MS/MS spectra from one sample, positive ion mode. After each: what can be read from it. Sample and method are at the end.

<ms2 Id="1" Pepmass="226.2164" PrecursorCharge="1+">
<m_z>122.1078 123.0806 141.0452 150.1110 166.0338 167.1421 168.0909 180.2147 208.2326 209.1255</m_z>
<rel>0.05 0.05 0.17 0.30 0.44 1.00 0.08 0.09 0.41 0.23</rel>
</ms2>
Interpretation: Tentative composition C14H28NO+. Some main peaks are unassigned, so the spectrum may be mixed. tR 2046 s.

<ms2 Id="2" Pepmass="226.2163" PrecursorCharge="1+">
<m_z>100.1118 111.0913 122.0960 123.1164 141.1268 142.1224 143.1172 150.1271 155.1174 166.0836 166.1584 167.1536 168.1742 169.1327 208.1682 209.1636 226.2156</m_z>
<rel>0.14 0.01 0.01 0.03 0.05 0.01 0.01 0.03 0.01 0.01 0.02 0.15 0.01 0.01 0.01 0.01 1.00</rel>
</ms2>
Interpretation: Tentative composition C14H28NO+. The call may need more than this one scan. tR 1988 s.
Assigned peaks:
100.1118 = C6H14N+
122.0960 = C8H12N+
123.1164 = C9H15+
141.1268 = C9H17O+ loss of C5H11N
142.1224 = C8H16NO+ loss of C6H12
166.1584 = C11H20N+ loss of C3H8O
168.1742 = C11H22N+ loss of C3H6O
226.2156 = C14H28NO+ precursor

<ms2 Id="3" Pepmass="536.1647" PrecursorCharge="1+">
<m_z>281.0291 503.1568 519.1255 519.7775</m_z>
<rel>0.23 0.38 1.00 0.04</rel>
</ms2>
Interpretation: Reads as siloxane background ion. A better scan would help confirm this. tR 2028 s.

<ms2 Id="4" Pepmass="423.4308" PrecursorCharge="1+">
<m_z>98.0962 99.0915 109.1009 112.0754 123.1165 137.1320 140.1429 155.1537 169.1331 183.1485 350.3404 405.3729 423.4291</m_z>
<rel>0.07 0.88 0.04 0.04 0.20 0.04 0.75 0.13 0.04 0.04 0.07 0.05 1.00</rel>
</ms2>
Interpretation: Likely formula C27H54N2O ([M+H]+, ion C27H55N2O+). tR 2100 s.
Assigned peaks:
98.0962 = C6H12N+
99.0915 = C5H11N2+
109.1009 = C8H13+
112.0754 = C6H10NO+
123.1165 = C9H15+
137.1320 = C10H17+
140.1429 = C9H18N+
155.1537 = C9H19N2+
169.1331 = C9H17N2O+
183.1485 = C10H19N2O+
350.3404 = C23H44NO+ loss of C4H11N
423.4291 = C27H55N2O+ precursor
Ranked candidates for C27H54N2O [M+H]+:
N-(2,2,6,6-tetramethylpiperidin-4-yl)octadecanamide, CCCCCCCCCCCCCCCCCC(=O)NC1CC(C)(C)NC(C)(C)C1: 46%
none of these: 54%

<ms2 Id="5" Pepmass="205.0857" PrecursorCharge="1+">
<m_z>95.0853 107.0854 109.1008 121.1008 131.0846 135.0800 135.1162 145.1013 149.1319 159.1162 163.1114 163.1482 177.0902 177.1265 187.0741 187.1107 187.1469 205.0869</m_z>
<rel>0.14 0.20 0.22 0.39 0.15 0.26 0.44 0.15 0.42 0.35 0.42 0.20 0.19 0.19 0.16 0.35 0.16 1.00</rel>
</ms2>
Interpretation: The ion is C12H13O3+. A better scan would help confirm this. tR 2082 s.

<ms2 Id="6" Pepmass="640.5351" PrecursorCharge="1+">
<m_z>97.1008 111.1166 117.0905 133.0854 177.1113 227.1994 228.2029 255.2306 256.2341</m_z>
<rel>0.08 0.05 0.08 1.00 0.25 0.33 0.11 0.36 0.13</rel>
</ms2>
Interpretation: Tentatively CCCCCCCCCCCCCCCCCCOCCOCCOCCOCCOCCOCCOCCOCCO or a related isomer (C34H70O9, [M+NH4]+). Likely class: Organooxygen compounds. tR 2036 s.
Assigned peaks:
97.1008 = C7H13+
111.1166 = C8H15+
117.0905 = C6H13O2+
227.1994 = C14H27O2+
255.2306 = C16H31O2+
Ranked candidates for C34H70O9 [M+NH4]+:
CCCCCCCCCCCCCCCCCCOCCOCCOCCOCCOCCOCCOCCOCCO: 57%
none of these: 43%

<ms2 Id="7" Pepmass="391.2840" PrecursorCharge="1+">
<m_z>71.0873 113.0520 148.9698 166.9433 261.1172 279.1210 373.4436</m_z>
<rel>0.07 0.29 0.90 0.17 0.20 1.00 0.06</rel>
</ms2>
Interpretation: Tentative composition C24H39O4+. A better scan would help confirm this. Some main peaks are unassigned, so the spectrum may be mixed. tR 2062 s.

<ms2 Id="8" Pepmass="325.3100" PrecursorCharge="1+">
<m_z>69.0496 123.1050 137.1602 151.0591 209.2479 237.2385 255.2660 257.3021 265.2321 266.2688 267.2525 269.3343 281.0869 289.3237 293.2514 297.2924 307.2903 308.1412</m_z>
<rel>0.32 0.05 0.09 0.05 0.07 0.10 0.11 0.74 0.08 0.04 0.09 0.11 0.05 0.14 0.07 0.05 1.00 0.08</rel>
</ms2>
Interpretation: Tentative composition C21H41O2+. A better scan would help confirm this. tR 2092 s.

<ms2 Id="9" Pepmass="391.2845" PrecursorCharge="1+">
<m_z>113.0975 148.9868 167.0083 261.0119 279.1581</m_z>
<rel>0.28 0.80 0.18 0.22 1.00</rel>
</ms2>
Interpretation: The ion is C24H39O4+. A better scan would help confirm this. tR 2001 s.

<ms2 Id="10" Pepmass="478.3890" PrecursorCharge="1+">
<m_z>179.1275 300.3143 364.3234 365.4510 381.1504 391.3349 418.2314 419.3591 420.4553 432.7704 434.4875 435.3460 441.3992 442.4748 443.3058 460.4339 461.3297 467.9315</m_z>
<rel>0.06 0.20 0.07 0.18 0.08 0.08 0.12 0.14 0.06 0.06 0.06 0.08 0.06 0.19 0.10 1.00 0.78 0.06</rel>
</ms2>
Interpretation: Tentative composition C29H52NO4+. A better scan would help confirm this. tR 1995 s.

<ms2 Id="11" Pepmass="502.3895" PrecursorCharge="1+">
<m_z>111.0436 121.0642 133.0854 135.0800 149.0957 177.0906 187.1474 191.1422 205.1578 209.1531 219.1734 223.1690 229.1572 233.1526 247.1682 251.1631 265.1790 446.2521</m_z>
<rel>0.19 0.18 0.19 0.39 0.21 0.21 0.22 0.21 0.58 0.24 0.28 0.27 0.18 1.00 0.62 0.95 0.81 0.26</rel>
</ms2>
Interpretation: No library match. Formula candidates: C31H52NO4+ 0.70; C28H56NO4S+ 0.11. If C31H52NO4+: fragment formulas: 265.1790 C16H25O3+, 251.1631 C15H23O3+, 247.1682 C16H23O2+, 233.1526 C15H21O2+, 229.1572 C16H21O+, 223.1690 C14H23O2+, 219.1734 C15H23O+, 209.1531 C13H21O2+, 205.1578 C14H21O+, 191.1422 C13H19O+, 187.1474 C14H19+, 177.0906 C11H13O2+, 149.0957 C10H13O+, 135.0800 C9H11O+, 121.0642 C8H9O+, 111.0436 C6H7O2+. tR 2072 s.

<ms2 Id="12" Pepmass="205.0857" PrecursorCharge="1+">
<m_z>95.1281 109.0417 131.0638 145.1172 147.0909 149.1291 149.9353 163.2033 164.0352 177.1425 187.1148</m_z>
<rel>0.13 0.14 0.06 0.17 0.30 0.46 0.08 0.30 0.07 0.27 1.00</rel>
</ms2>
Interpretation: The ion is C12H13O3+. A better scan would help confirm this. Some main peaks are unassigned, so the spectrum may be mixed. tR 2019 s.

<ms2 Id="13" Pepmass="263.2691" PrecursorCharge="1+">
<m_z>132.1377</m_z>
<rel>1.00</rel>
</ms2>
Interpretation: Tentative composition C14H35N2O2+. tR 1987 s.
Assigned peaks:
132.1377 = C7H18NO+

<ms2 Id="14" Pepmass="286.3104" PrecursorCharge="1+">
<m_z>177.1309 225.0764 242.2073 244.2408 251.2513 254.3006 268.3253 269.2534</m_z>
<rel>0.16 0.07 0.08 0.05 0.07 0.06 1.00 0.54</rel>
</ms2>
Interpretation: Tentative composition C18H40NO+. Some main peaks are unassigned, so the spectrum may be mixed. tR 2036 s.

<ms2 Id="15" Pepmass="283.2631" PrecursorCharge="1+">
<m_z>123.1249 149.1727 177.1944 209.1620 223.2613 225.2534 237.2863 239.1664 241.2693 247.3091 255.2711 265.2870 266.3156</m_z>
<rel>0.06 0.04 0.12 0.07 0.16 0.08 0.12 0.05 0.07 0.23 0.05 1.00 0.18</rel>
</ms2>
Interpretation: Tentative composition C18H35O2+. A better scan would help confirm this. Some main peaks are unassigned, so the spectrum may be mixed. tR 2050 s.

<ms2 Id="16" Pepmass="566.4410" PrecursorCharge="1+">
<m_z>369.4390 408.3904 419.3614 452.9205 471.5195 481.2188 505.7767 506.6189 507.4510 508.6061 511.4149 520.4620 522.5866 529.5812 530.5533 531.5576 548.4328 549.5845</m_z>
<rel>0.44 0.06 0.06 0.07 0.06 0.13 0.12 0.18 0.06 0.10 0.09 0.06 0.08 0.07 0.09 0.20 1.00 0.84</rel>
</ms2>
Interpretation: Tentative composition C33H60NO6+. tR 2093 s.

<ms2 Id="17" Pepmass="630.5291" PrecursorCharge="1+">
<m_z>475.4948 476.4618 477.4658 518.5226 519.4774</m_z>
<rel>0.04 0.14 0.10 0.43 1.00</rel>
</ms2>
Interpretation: Reads as inorganic or metal-containing ion. A better scan would help confirm this. tR 2027 s.

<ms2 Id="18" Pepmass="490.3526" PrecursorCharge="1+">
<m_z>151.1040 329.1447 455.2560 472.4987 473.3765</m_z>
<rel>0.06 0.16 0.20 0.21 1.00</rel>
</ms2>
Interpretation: Tentative composition C29H48NO5+. A better scan would help confirm this. Some main peaks are unassigned, so the spectrum may be mixed. tR 2018 s.

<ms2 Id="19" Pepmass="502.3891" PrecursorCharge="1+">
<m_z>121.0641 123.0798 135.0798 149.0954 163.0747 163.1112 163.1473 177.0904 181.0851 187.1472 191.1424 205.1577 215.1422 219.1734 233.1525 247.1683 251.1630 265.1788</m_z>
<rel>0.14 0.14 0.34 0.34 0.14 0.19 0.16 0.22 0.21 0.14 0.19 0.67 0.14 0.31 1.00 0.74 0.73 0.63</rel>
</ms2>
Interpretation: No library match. Formula candidates: C31H52NO4+ 0.80; C28H56NO4S+ 0.13. If C31H52NO4+: fragment formulas: 265.1788 C16H25O3+, 251.1630 C15H23O3+, 247.1683 C16H23O2+, 233.1525 C15H21O2+, 219.1734 C15H23O+, 215.1422 C15H19O+, 205.1577 C14H21O+, 191.1424 C13H19O+, 187.1472 C14H19+, 181.0851 C10H13O3+, 177.0904 C11H13O2+, 163.1473 C12H19+, 163.1112 C11H15O+, 163.0747 C10H11O2+, 149.0954 C10H13O+, 135.0798 C9H11O+, 123.0798 C8H11O+, 121.0641 C8H9O+. tR 2015 s.

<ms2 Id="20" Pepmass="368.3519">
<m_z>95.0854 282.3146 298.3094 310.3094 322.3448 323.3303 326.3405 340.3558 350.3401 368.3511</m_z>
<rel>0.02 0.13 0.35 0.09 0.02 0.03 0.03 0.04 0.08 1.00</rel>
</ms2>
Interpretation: Tentative composition C23H46NO2+. A better scan would help confirm this. tR 2022 s.
Assigned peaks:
95.0854 = C7H11+
282.3146 = C19H40N+ loss of C4H6O2
298.3094 = C19H40NO+ loss of C4H6O
310.3094 = C20H40NO+ loss of C3H6O
322.3448 = C22H44N+ loss of CH2O2
323.3303 = C22H43O+ loss of CH3NO
326.3405 = C21H44NO+ loss of C2H2O
340.3558 = C22H46NO+ loss of CO
350.3401 = C23H44NO+ loss of H2O
368.3511 = C23H46NO2+ precursor

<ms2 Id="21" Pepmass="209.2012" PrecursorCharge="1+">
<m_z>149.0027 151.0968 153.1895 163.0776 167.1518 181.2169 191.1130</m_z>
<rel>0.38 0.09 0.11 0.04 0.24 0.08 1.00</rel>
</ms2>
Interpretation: The ion is C13H25N2+. A better scan would help confirm this. Some main peaks are unassigned, so the spectrum may be mixed. tR 2061 s.

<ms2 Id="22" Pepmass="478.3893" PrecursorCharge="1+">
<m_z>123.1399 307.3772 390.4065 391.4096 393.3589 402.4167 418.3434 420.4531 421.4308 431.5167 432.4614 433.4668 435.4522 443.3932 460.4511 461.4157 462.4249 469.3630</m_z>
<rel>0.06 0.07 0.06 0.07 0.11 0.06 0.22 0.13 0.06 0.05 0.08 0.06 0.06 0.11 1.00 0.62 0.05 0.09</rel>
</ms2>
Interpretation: Tentative composition C29H52NO4+. A better scan would help confirm this. tR 2058 s.

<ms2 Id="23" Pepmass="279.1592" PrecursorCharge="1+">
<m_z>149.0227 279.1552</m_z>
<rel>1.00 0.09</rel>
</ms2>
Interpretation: Tentatively Dibutyl phthalate, CCCCOC(=O)c1ccccc1C(=O)OCCCC or a related isomer (C16H22O4, [M+H]+). Likely class: Benzene and substituted derivatives. tR 2001 s.
Assigned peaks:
149.0227 = C8H5O3+
279.1552 = C16H23O4+ precursor
Ranked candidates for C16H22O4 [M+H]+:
Dibutyl phthalate, CCCCOC(=O)c1ccccc1C(=O)OCCCC: 51%
Diisobutyl phthalate, CC(C)COC(=O)c1ccccc1C(=O)OCC(C)C: 7%
MEHP, CCCCC(CC)COC(=O)c1ccccc1C(=O)O: 5%
none of these: 37%

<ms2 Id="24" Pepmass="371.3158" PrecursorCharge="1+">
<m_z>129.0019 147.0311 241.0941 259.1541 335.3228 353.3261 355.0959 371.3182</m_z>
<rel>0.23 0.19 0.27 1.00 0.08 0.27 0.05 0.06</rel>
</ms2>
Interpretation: The ion is C22H43O4+. A better scan would help confirm this. Some main peaks are unassigned, so the spectrum may be mixed. tR 1994 s.

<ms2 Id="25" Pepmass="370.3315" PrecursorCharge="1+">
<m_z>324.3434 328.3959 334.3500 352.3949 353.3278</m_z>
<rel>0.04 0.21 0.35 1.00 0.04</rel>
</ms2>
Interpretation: Tentative composition C22H44NO3+. A better scan would help confirm this. Some main peaks are unassigned, so the spectrum may be mixed. tR 2007 s.

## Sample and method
Organism or sample type: Homo sapiens
Instrument: LTQ Orbitrap Velos
Sample: treatment: icMERS-CoV infection; method: lipidomics LC-MS/MS, HSST3 column, positive mode; material: primary lung fibroblasts; time: 12 h
Project: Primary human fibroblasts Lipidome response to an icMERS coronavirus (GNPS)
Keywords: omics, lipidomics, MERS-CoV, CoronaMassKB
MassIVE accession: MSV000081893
